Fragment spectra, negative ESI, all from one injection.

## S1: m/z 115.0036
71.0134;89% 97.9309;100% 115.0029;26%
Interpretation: Composition C4H3O4-; not identified further. May be an in-source fragment. Retention time: 161 s. Collision energy 35.

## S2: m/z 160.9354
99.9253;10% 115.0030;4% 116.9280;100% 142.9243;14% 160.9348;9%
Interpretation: Reads as iron adduct ion (FeCH3N3OS-). Estimated probability 0.95. Retention time: 161 s. Collision energy 35.

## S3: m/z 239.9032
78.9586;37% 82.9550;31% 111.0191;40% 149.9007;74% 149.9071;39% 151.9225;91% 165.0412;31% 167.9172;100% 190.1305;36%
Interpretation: Reads as inorganic or metal-containing ion. Estimated probability 0.80. Retention time: 161 s. Collision energy 35.

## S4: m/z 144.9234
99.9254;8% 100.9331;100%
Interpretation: Reads as inorganic or metal-containing ion. Estimated probability 0.80. Retention time: 161 s. Collision energy 35.

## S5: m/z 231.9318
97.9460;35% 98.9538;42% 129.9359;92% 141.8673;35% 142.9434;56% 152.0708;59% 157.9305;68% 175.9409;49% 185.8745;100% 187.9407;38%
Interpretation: Reads as inorganic or metal-containing ion. Estimated probability 0.80. Retention time: 162 s. Collision energy 35.

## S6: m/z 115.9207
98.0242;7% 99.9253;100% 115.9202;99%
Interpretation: Reads as inorganic or metal-containing ion. Estimated probability 0.65. Retention time: 163 s. Collision energy 35.

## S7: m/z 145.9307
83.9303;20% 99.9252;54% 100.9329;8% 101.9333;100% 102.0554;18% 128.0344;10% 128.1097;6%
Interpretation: Reads as inorganic or metal-containing ion. Estimated probability 0.80. Retention time: 163 s. Collision energy 35.

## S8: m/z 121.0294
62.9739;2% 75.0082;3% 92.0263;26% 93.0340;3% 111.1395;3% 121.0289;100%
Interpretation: [M-H]- of C7H6O2; a weak lead is 4-hydroxybenzaldehyde, O=Cc1ccc(O)cc1 or something close to it. Likely class: Organooxygen compounds. Estimated probability 0.64. Retention time: 163 s. Collision energy 35.
Candidates for C7H6O2 [M-H]-, with the chance of each: 4-hydroxybenzaldehyde, O=Cc1ccc(O)cc1: 0.49 | 3-Hydroxybenzaldehyde, O=Cc1cccc(O)c1: 0.18 | 3-(hydroxymethylidene)cyclopenta-1,4-diene-1-carbaldehyde, O=CC1=CC(=CO)C=C1: 0.04 | other: 0.29
Peaks: 121.0289 = precursor | 93.0340 = C6H5O- loss of CO | 92.0263 = C6H4O-•

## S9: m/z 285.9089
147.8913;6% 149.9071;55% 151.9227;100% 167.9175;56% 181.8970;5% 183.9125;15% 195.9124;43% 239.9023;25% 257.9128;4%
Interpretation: Reads as inorganic or metal-containing ion. Estimated probability 0.80. Retention time: 163 s. Collision energy 35.

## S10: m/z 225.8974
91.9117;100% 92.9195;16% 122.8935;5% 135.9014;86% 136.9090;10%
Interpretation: Reads as inorganic or metal-containing ion. Estimated probability 0.80. Retention time: 164 s. Collision energy 35.

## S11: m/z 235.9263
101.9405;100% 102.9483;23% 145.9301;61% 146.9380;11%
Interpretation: Reads as inorganic or metal-containing ion. Estimated probability 0.80. Retention time: 164 s. Collision energy 35.

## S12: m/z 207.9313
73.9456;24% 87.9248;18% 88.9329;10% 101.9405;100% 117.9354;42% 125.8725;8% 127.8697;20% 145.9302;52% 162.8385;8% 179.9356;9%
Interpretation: Reads as inorganic or metal-containing ion. Estimated probability 0.80. Retention time: 165 s. Collision energy 35.

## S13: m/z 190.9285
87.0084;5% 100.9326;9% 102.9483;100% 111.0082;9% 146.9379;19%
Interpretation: Reads as inorganic or metal-containing ion. Estimated probability 0.80. Retention time: 165 s. Collision energy 35.

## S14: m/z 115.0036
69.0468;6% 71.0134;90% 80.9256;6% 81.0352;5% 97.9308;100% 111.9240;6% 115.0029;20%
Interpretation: Composition C4H3O4-; not identified further. May be an in-source fragment. Retention time: 166 s. Collision energy 35.

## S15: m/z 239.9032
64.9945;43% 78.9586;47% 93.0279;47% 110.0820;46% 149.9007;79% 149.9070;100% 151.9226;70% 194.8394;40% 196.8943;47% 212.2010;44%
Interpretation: Reads as inorganic or metal-containing ion. Estimated probability 0.65. Retention time: 166 s. Collision energy 35.

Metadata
Organism: Homo sapiens
Acquired on: Thermo Fusion Tribrid Orbitrap
Sample: material: colon biopsy; clinical group: non-IBD control; treatment: none (non-IBD control); chromatography: Reversed phase; ACQUITY UPLC CSH C18 (100 x 1 mm, 1.7 um); factor: Control; sample source: Biopsy
Dataset: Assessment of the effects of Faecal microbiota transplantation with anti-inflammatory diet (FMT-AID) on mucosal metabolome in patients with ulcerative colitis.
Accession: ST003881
